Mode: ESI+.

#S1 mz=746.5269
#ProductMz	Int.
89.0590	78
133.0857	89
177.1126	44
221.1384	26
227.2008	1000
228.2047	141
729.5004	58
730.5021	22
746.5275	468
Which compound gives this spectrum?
Likely CCCCCCCCCCCC(=O)OCCOCCOCCOCCOCCOCCOCCOCCOCCOCCOCCOCCO or a close isomer (C36H72O14, [M+NH4]+). Likely class: Fatty Acyls. Confidence 0.72. Retention 6.2 min.
Fragment ions: 746.5275 precursor | 729.5004 C36H73O14+ | 227.2008 C14H27O2+ | 89.0590 C4H9O2+
Candidates for C36H72O14 [M+NH4]+, with the chance of each: CCCCCCCCCCCC(=O)OCCOCCOCCOCCOCCOCCOCCOCCOCCOCCOCCOCCO: 72% | none of these: 28%

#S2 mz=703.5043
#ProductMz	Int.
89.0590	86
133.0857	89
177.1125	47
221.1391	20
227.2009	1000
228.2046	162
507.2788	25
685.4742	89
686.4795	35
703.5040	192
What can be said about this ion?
Best ion formula, uncertain: C34H72NO13+. The selected precursor is its M+1 isotope peak. Confidence 0.72. Retention 6.2 min.

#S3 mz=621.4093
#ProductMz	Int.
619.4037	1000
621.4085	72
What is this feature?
Likely formula C30H60O11 ([M+Na]+, ion C30H60NaO11+). The selected precursor is its M+2 isotope peak. Confidence 0.75. Retention 6.3 min.

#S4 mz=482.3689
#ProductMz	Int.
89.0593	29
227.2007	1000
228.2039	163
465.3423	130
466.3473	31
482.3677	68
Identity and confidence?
Likely CCCCCCCCCCCC(=O)OCCOCCOCCOCCOCCOCCO or a close isomer (C24H48O8, [M+NH4]+). Likely class: Fatty Acyls. Confidence 0.77. Retention 6.3 min.
Fragment ions: 482.3677 precursor | 465.3423 C24H49O8+ | 227.2007 C14H27O2+
Candidates for C24H48O8 [M+NH4]+, with the chance of each: CCCCCCCCCCCC(=O)OCCOCCOCCOCCOCCOCCO: 77% | none of these: 23%

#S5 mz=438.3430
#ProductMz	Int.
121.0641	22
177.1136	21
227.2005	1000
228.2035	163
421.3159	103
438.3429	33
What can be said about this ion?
Likely CCCCCCCCCCCC(=O)OCCOCCOCCOCCOCCO or a close isomer (C22H44O7, [M+NH4]+). Likely class: Fatty Acyls. Confidence 0.75. Retention 6.3 min.
Fragment ions: 438.3429 precursor | 421.3159 C22H45O7+ | 227.2005 C14H27O2+
Candidates for C22H44O7 [M+NH4]+, with the chance of each: CCCCCCCCCCCC(=O)OCCOCCOCCOCCOCCO: 75% | none of these: 25%

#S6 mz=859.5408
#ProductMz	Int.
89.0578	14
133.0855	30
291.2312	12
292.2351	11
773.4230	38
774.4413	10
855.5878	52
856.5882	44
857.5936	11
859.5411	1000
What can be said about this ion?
Best ion formula, uncertain: C43H80NaO15+. Retention 6.3 min.

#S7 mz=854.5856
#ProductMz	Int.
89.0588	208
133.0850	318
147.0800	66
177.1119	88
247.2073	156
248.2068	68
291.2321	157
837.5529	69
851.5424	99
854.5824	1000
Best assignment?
Tentatively CCCCCCCCCc1ccc(OCCOCCOCCOCCOCCOCCOCCOCCOCCOCCOCCOCCOCCOCCO)cc1 or a related isomer (C43H80O15, [M+NH4]+). Confidence 0.50. Retention 6.3 min.
Fragment ions: 854.5824 precursor | 837.5529 C43H81O15+ | 291.2321 C19H31O2+ | 147.0800 C10H11O+ | 89.0588 C4H9O2+
Candidates for C43H80O15 [M+NH4]+, with the chance of each: CCCCCCCCCc1ccc(OCCOCCOCCOCCOCCOCCOCCOCCOCCOCCOCCOCCOCCOCCO)cc1: 41% | CCCCCCC(C)(C)c1ccc(OCCOCCOCCOCCOCCOCCOCCOCCOCCOCCOCCOCCOCCOCCO)cc1: 19% | none of these: 40%

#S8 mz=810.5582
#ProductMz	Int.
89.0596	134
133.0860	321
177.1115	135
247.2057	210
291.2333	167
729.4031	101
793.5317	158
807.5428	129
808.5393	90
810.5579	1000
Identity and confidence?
Best ion formula, uncertain: C41H80NO14+. A better scan would help confirm this. Confidence 0.73. Retention 6.3 min.
Fragment ions: 810.5579 precursor | 793.5317 C41H77O14+ | 247.2057 C17H27O+ | 89.0596 C4H9O2+
Candidates for C41H76O14 [M+NH4]+, with the chance of each: CCCCCCCCCc1ccc(OCCOCCOCCOCCOCCOCCOCCOCCOCCOCCOCCOCCOCCO)cc1: 30% | none of these: 70%

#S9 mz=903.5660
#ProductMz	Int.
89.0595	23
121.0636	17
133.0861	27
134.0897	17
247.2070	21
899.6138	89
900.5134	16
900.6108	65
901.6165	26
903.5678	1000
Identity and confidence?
Best ion formula, uncertain: C45H84NaO16+. This ion alone may not settle the call. Retention 6.3 min.

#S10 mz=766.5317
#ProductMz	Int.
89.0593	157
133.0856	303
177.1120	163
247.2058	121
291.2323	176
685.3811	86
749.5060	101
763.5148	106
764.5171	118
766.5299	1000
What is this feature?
Best ion formula, uncertain: C39H76NO13+. Confidence 0.59. Retention 6.3 min.
Fragment ions: 766.5299 precursor | 749.5060 C39H73O13+ | 291.2323 C19H31O2+ | 247.2058 C17H27O+ | 89.0593 C4H9O2+
Candidates for C39H72O13 [M+NH4]+, with the chance of each: CCCCCCCCCc1ccc(OCCOCCOCCOCCOCCOCCOCCOCCOCCOCCOCCOCCO)cc1: 48% | none of these: 52%

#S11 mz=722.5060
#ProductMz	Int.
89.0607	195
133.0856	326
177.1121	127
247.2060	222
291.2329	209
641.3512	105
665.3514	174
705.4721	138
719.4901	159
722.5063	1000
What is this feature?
[M+NH4]+ of C37H68O12; best candidate, uncertain: CCCCCCCCCc1ccc(OCCOCCOCCOCCOCCOCCOCCOCCOCCOCCOCCO)cc1. Retention 6.4 min.

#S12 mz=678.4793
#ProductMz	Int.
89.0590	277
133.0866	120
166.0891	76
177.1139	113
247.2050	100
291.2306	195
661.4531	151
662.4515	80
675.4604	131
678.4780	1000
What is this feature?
Best ion formula, uncertain: C35H68NO11+. Confidence 0.77. Retention 6.4 min.
Fragment ions: 678.4780 precursor | 661.4531 C35H65O11+ | 291.2306 C19H31O2+ | 247.2050 C17H27O+ | 89.0590 C4H9O2+

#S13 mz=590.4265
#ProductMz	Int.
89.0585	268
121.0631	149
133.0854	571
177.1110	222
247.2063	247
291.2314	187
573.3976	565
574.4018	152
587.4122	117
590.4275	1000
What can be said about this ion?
Tentatively CCCCCCCCCc1ccc(OCCOCCOCCOCCOCCOCCOCCOCCO)cc1 or a related isomer (C31H56O9, [M+NH4]+). Confidence 0.50. Retention 6.4 min.
Fragment ions: 590.4275 precursor | 573.3976 C31H57O9+ | 291.2314 C19H31O2+ | 247.2063 C17H27O+
Candidates for C31H56O9 [M+NH4]+, with the chance of each: CCCCCCC(C)(C)c1ccc(OCCOCCOCCOCCOCCOCCOCCOCCO)cc1: 19% | CCCCCCCCCc1ccc(OCCOCCOCCOCCOCCOCCOCCOCCO)cc1: 18% | none of these: 63%

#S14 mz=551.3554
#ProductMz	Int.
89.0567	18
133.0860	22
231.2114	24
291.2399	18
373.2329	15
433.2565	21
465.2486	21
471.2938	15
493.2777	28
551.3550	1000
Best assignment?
The ion is C29H52NaO8+. This ion alone may not settle the call. Retention 6.4 min.

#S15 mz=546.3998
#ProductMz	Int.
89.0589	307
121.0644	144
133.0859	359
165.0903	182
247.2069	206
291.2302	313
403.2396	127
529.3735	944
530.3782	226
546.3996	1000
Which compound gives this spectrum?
Tentatively CCCCCCCCCc1ccc(OCCOCCOCCOCCOCCOCCOCCO)cc1 or a related isomer (C29H52O8, [M+NH4]+). Confidence 0.52. Retention 6.4 min.
Fragment ions: 546.3996 precursor | 529.3735 C29H53O8+ | 291.2302 C19H31O2+ | 165.0903 C10H13O2+ | 121.0644 C8H9O+
Candidates for C29H52O8 [M+NH4]+, with the chance of each: CCCCCCC(C)(C)c1ccc(OCCOCCOCCOCCOCCOCCOCCO)cc1: 21% | CCCCCCCCCc1ccc(OCCOCCOCCOCCOCCOCCOCCO)cc1: 12% | none of these: 67%

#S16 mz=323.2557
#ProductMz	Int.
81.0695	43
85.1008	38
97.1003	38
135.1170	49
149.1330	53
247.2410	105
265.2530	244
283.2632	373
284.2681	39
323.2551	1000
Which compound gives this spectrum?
Best ion formula, uncertain: C18H36NaO3+. Confidence 0.85. Retention 6.5 min.
Fragment ions: 323.2551 precursor | 283.2632 C18H35O2+ | 265.2530 C18H33O+ | 247.2410 C18H31+ | 149.1330 C11H17+ | 135.1170 C10H15+ | 97.1003 C7H13+ | 85.1008 C6H13+ | 81.0695 C6H9+

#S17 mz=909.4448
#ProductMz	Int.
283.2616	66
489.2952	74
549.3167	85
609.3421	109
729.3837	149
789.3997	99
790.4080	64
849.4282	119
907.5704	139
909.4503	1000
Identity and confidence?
Best ion formula, uncertain: C44H70NaO18+. Confidence 0.88. Retention 6.5 min.
Fragment ions: 909.4503 precursor | 849.4282 C44H65O16+ | 549.3167 C32H46NaO6+ | 489.2952 C30H42NaO4+ | 283.2616 C18H35O2+

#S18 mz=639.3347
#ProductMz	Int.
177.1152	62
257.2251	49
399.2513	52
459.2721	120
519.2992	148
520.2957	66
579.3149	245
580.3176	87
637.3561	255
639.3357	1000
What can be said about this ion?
Best ion formula, uncertain: C31H52NaO12+. A better scan would help confirm this. Confidence 0.78. Retention 6.5 min.
Fragment ions: 639.3357 precursor | 459.2721 C25H40NaO6+ | 399.2513 C23H36NaO4+ | 257.2251 C19H29+

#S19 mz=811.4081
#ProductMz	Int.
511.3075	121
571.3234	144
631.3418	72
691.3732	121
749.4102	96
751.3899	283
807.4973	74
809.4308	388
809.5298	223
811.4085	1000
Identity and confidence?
Best ion formula, uncertain: C41H63O16+. A better scan would help confirm this. Retention 6.5 min.

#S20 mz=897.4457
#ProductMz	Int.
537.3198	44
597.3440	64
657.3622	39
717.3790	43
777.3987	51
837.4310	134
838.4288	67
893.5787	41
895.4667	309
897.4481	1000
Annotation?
Best ion formula, uncertain: C43H70NaO18+. A better scan would help confirm this. Retention 6.5 min.

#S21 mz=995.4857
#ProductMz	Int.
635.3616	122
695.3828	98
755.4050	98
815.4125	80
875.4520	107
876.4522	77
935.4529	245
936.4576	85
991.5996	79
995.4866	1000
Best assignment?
The ion is C48H76NaO20+. A better scan would help confirm this. Retention 6.5 min.

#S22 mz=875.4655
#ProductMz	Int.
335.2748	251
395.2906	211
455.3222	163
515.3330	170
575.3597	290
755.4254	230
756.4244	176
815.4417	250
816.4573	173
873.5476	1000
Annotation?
Best ion formula, uncertain: C43H71O18+. A better scan would help confirm this. Retention 6.5 min.

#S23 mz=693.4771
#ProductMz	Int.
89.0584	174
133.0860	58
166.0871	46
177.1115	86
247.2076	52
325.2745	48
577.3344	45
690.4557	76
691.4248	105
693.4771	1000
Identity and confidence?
Best ion formula, uncertain: C36H69O12+. A better scan would help confirm this. Retention 6.5 min.

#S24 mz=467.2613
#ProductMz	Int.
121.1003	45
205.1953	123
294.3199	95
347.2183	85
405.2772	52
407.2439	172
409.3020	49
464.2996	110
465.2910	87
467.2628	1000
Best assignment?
Best ion formula, uncertain: C23H40NaO8+. Retention 6.6 min.

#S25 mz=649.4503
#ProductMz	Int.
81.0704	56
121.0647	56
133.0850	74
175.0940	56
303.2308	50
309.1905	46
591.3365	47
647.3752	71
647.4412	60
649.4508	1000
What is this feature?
Best ion formula, uncertain: C32H66NaO11+. A better scan would help confirm this. Retention 6.6 min.

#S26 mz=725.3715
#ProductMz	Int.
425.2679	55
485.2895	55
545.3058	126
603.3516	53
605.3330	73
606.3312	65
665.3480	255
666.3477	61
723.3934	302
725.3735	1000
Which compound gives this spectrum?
Best ion formula, uncertain: C35H58NaO14+. A better scan would help confirm this. Confidence 0.81. Retention 6.6 min.
Fragment ions: 725.3735 precursor | 665.3480 C33H54NaO12+ | 605.3330 C33H49O10+ | 545.3058 C29H46NaO8+ | 425.2679 C25H38NaO4+

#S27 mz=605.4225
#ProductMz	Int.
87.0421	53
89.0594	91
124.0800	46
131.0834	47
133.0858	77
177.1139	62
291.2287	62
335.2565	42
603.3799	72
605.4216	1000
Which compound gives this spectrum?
Best ion formula, uncertain: C30H62NaO10+. A better scan would help confirm this. Retention 6.6 min.

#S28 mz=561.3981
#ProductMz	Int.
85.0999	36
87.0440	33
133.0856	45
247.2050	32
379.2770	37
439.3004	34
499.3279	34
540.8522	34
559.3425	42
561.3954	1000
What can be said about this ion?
Best ion formula, uncertain: C28H58NaO9+. Retention 6.6 min.

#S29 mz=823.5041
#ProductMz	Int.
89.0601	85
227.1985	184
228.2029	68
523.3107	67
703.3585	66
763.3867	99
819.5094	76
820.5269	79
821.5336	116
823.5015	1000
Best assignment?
The ion is C39H76NaO16+. This ion alone may not settle the call. Retention 6.6 min.

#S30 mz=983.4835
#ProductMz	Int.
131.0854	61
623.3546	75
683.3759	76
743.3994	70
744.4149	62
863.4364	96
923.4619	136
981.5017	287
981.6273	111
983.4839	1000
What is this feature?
Best ion formula, uncertain: C47H76NaO20+. Confidence 0.59. Retention 6.6 min.
Fragment ions: 983.4839 precursor | 683.3759 C37H56NaO10+ | 623.3546 C35H52NaO8+ | 131.0854 C10H11+

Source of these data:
Source: Homo sapiens
Acquired on: maXis impact HD
Material: stool (fecal swab)
Extract: 90% ethanol-water
Method: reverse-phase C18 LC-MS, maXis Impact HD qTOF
Title: American Gut Phase 1 - Metabolomics
